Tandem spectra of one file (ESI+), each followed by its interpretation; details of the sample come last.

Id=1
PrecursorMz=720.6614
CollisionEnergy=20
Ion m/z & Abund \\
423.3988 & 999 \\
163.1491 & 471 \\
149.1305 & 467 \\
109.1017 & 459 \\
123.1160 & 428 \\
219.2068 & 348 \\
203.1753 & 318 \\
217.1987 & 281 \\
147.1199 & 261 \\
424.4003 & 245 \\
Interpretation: Ion formula probably C49H86NO2+. This scan alone may not settle the call. Much of the strong signal is not assigned to this ion. RT = 9.3 min

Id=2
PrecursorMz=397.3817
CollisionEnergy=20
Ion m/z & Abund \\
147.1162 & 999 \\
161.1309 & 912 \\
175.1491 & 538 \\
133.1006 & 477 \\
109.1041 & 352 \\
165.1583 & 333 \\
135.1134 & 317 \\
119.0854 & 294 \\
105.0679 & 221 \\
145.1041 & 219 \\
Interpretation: Ion formula C29H49+; adduct and structure open. Possibly formed in the source. RT = 9.3 min

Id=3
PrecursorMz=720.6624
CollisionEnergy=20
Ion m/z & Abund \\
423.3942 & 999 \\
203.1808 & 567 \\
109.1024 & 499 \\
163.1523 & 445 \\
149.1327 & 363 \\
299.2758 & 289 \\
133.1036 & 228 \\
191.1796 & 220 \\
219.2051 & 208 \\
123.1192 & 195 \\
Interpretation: Ion formula probably C49H86NO2+. This scan alone may not settle the call. Much of the strong signal is not assigned to this ion. RT = 9.3 min

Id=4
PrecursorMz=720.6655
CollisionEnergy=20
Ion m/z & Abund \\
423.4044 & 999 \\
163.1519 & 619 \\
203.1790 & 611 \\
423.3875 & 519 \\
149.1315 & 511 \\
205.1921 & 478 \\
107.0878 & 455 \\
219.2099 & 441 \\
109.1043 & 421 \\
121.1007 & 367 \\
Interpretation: Ion formula probably C49H86NO2+. This scan alone may not settle the call. Much of the strong signal is not assigned to this ion. RT = 9.3 min

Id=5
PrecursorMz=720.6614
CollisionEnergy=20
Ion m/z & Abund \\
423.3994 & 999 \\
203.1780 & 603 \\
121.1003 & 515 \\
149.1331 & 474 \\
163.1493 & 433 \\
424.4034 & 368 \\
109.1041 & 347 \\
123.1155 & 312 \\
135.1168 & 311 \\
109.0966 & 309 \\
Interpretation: Ion formula probably C49H86NO2+. This scan alone may not settle the call. RT = 9.3 min

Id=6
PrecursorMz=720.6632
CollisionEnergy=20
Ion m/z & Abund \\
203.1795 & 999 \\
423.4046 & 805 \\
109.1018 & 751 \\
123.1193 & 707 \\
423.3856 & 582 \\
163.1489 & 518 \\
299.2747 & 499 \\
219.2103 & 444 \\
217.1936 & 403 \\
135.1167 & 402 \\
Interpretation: Ion formula C49H86NO2+; adduct and structure open. RT = 9.3 min

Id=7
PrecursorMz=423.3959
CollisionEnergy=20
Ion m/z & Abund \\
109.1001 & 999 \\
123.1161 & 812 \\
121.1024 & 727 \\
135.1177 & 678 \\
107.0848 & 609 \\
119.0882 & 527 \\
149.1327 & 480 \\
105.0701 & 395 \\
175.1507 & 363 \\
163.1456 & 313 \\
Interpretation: Ion formula probably C31H51+. Possibly formed in the source. RT = 9.2 min.
Peak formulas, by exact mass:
149.1327 = C11H17+
135.1177 = C10H15+
123.1161 = C9H15+
109.1001 = C8H13+
107.0848 = C8H11+
105.0701 = C8H9+

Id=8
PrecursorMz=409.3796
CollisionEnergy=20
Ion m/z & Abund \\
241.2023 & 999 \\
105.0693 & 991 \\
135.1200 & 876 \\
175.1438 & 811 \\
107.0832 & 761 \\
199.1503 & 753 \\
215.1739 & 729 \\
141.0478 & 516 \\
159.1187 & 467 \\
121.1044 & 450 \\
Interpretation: By mass alone: 105.0693 C8H9+. No confident formula. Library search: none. RT = 9.2 min

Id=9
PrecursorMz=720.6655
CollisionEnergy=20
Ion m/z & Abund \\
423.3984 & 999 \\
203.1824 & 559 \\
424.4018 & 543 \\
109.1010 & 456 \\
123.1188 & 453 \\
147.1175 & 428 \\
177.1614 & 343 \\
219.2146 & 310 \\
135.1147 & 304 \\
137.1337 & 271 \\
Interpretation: Ion formula probably C49H86NO2+. This scan alone may not settle the call. Much of the strong signal is not assigned to this ion. RT = 9.3 min

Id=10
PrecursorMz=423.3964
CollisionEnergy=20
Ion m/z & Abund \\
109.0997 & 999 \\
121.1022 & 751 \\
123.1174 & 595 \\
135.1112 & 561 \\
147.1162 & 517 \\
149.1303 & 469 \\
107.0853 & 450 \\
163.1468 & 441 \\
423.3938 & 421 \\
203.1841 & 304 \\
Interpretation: Ion formula C31H51+; adduct and structure open. Possibly formed in the source. Much of the strong signal is not assigned to this ion. RT = 9.2 min

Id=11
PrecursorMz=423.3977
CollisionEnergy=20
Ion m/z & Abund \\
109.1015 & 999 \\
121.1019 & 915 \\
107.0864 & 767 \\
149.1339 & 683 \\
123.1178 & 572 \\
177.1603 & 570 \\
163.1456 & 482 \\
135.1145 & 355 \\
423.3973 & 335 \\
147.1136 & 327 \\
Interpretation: Ion formula probably C31H51+. Possibly formed in the source. RT = 9.3 min

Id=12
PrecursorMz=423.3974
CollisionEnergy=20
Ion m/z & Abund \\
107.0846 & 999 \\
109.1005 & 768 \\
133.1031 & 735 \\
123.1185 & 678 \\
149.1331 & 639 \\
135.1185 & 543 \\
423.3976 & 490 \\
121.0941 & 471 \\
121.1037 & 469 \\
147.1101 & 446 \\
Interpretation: Ion formula probably C31H51+. Possibly formed in the source. Much of the strong signal is not assigned to this ion. RT = 9.3 min

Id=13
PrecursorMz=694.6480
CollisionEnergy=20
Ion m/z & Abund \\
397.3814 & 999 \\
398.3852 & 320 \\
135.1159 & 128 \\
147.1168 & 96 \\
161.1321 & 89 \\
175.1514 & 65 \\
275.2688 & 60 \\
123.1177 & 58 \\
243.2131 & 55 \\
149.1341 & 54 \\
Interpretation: Tentatively SE 29:1/18:2, CCCCCC=CCC=CCCCCCCCC(=O)OC1CCC2(C)C(=CCC3C2CCC2(C)C(C(C)CCC(CC)C(C)C)CCC32)C1 or a related isomer (C47H80O2, [M+NH4]+). This scan alone may not settle the call. RT = 9.3 min.
Possible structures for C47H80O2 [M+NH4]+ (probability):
SE 29:1/18:2, CCCCCC=CCC=CCCCCCCCC(=O)OC1CCC2(C)C(=CCC3C2CCC2(C)C(C(C)CCC(CC)C(C)C)CCC32)C1 (0.51)
other (0.49)
Peak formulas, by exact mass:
397.3814 = C29H49+
161.1321 = C12H17+
147.1168 = C11H15+
135.1159 = C10H15+
123.1177 = C9H15+

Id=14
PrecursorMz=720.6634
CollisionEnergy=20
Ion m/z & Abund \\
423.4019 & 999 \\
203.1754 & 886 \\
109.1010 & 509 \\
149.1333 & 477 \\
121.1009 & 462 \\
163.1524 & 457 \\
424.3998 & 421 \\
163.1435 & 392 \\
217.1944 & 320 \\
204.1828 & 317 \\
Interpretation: Ion formula probably C49H86NO2+. This scan alone may not settle the call. RT = 9.3 min

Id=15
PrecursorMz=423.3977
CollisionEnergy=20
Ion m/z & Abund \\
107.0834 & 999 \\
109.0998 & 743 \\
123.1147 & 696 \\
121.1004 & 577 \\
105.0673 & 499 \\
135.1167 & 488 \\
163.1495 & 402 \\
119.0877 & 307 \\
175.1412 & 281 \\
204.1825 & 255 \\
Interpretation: Ion formula probably C31H51+. Possibly formed in the source. Much of the strong signal is not assigned to this ion. RT = 9.3 min

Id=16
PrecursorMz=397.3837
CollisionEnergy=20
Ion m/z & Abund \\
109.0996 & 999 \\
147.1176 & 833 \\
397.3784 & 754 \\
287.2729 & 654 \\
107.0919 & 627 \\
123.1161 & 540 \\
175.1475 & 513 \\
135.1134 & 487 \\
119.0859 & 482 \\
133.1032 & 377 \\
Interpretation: By mass alone: 147.1176 C11H15+, 123.1161 C9H15+, 119.0859 C9H11+. No confident formula. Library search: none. RT = 9.3 min

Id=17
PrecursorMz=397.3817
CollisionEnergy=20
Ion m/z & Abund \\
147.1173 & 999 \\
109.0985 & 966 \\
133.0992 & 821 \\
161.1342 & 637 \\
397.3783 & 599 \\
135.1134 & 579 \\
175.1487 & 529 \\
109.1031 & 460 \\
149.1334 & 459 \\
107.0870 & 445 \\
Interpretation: By mass alone: 149.1334 C11H17+, 147.1173 C11H15+. No confident formula. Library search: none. RT = 9.3 min

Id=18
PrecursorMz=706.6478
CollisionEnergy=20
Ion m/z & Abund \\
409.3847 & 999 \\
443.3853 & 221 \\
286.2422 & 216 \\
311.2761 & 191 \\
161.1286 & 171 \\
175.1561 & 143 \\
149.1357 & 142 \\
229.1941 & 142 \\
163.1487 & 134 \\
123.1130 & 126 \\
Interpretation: Ion C48H84NO2+, likely [M+NH4]+ of C48H80O2; structure open. RT = 9.2 min.
Possible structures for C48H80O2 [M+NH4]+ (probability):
CCCCCC=CCC=CCCCCCCCCCC(=O)OC1CCC2(C)C(=CCC3C2CCC2(C)C(C(C)C=CC(C)C(C)C)CCC32)C1 (0.39)
CCCCCCCCCC=CC=CCCCCCC(=O)OC1CCC2(C)C(=CCC3C2CCC2(C)C(C(C)C=CC(CC)C(C)C)CCC32)C1 (0.08)
SE 28:1/20:3, CCCCCC=CCC=CCC=CCCCCCCC(=O)OC1CCC2(C)C(=CCC3C2CCC2(C)C(C(C)CCC(C)C(C)C)CCC32)C1 (0.05)
other (0.48)
Peak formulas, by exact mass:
443.3853 = C30H51O2+
409.3847 = C30H49+
229.1941 = C17H25+
163.1487 = C12H19+

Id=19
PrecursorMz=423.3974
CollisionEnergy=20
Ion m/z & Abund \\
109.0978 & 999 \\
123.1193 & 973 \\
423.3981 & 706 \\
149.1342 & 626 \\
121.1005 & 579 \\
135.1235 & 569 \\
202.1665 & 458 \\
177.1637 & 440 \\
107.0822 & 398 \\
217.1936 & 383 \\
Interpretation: Ion formula probably C31H51+. Possibly formed in the source. Much of the strong signal is not assigned to this ion. RT = 9.3 min

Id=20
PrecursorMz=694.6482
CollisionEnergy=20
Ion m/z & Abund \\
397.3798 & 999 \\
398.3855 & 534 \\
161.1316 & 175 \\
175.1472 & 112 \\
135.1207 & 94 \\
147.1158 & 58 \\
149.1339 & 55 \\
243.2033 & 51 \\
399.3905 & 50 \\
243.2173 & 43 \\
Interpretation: Ion formula C47H84NO2+; adduct and structure open. This scan alone may not settle the call. RT = 9.3 min

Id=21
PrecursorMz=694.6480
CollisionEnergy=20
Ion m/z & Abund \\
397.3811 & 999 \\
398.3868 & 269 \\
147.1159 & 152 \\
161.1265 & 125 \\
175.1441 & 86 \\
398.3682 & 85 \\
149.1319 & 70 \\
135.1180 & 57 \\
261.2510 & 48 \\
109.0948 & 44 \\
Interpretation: Tentatively SE 29:1/18:2, CCCCCC=CCC=CCCCCCCCC(=O)OC1CCC2(C)C(=CCC3C2CCC2(C)C(C(C)CCC(CC)C(C)C)CCC32)C1 or a related isomer (C47H80O2, [M+NH4]+). This scan alone may not settle the call. RT = 9.3 min.
Possible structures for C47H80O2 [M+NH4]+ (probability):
SE 29:1/18:2, CCCCCC=CCC=CCCCCCCCC(=O)OC1CCC2(C)C(=CCC3C2CCC2(C)C(C(C)CCC(CC)C(C)C)CCC32)C1 (0.51)
other (0.49)
Peak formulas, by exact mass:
397.3811 = C29H49+
149.1319 = C11H17+
147.1159 = C11H15+

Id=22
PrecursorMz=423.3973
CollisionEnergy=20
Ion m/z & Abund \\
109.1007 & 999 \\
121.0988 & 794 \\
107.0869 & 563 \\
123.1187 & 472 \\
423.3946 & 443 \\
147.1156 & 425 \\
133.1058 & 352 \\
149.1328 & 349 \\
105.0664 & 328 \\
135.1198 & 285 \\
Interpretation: Ion formula probably C31H51+. Possibly formed in the source. Much of the strong signal is not assigned to this ion. RT = 9.3 min

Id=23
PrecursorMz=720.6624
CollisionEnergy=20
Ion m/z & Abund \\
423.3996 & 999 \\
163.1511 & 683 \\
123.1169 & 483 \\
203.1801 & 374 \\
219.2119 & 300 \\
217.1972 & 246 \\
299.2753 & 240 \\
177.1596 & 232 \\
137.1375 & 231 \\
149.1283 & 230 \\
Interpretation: Ion formula probably C49H86NO2+. This scan alone may not settle the call. RT = 9.3 min

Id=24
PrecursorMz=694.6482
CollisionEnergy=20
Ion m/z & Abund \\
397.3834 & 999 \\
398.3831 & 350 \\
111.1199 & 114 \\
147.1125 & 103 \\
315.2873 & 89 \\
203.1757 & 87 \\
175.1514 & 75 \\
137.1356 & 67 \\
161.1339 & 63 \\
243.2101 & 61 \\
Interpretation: Ion C47H84NO2+, likely [M+NH4]+ of C47H80O2; structure open. Likely class: Steroids and steroid derivatives. RT = 9.3 min.
Possible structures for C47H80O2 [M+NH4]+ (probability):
SE 29:1/18:2, CCCCCC=CCC=CCCCCCCCC(=O)OC1CCC2(C)C(=CCC3C2CCC2(C)C(C(C)CCC(CC)C(C)C)CCC32)C1 (0.15)
CCCCCCC=CC=CCCCCCCCC(=O)OC1CCC2(C)C(=CCC3C2CCC2(C)C(C(C)CCC(CC)C(C)C)CCC32)C1 (0.11)
CC=C(CCC(C)C1CCC2C3CC=C4CC(OC(=O)CCCCCCCC=CCCCCCCCC)CCC4(C)C3CCC12C)C(C)C (0.06)
CCCCCC=CCC=CCC=CCCCCC(=O)OC1CCC2(C)C(CCC3C2CCC2(C)C(C(C)CCC(CC)C(C)C)CCC32)C1 (0.05)
CCCCCCCCCC=CCCCCCCCC(=O)OC1CCC2(C)C(=CCC3C2CCC2(C)C(C(C)C=CC(C)C(C)C)CCC32)C1 (0.05)
other (0.58)
Peak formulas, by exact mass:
397.3834 = C29H49+
243.2101 = C18H27+

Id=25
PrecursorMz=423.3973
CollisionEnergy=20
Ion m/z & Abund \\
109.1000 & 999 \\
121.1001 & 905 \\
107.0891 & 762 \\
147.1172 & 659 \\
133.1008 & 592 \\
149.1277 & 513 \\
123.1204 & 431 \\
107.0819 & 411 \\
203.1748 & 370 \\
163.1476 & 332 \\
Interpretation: Ion formula probably C31H51+. Possibly formed in the source. RT = 9.3 min

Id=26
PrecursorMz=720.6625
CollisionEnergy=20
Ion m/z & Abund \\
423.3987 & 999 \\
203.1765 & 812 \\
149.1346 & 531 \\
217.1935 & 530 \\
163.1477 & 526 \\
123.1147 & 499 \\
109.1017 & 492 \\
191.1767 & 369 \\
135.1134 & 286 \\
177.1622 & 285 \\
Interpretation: Ion formula probably C49H86NO2+. This scan alone may not settle the call. RT = 9.2 min

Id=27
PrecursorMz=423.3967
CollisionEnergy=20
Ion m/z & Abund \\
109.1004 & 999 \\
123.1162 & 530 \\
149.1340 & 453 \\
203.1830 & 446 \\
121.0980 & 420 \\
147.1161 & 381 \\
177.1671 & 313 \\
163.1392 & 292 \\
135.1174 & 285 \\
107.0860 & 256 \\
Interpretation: Ion formula C31H51+; adduct and structure open. Possibly formed in the source. Much of the strong signal is not assigned to this ion. RT = 9.3 min

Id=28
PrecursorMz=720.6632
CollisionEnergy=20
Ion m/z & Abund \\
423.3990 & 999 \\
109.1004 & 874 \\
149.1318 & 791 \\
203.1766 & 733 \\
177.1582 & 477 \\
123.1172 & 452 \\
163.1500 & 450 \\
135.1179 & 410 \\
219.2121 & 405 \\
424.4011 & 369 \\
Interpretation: Ion formula probably C49H86NO2+. This scan alone may not settle the call. Much of the strong signal is not assigned to this ion. RT = 9.3 min

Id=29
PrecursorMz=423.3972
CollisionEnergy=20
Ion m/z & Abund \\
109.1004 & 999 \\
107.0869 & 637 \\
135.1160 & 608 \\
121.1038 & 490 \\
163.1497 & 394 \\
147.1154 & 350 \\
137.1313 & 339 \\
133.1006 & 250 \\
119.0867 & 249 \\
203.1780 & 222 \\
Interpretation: Ion formula C31H51+; adduct and structure open. Possibly formed in the source. RT = 9.3 min

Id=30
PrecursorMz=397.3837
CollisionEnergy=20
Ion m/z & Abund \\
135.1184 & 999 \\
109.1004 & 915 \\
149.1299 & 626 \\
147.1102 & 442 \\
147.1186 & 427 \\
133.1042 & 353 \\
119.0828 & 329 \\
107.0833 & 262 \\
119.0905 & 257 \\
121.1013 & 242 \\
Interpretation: Ion formula C29H49+; adduct and structure open. Possibly formed in the source. Much of the strong signal is not assigned to this ion. RT = 9.3 min

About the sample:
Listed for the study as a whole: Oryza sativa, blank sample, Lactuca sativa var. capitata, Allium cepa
Instrument: Waters Xevo G2 Q-Tof
This injection: biomaterial provider: Hoshi University; organism: Citrus sphaerocarpa; tissue: pericarp
Title: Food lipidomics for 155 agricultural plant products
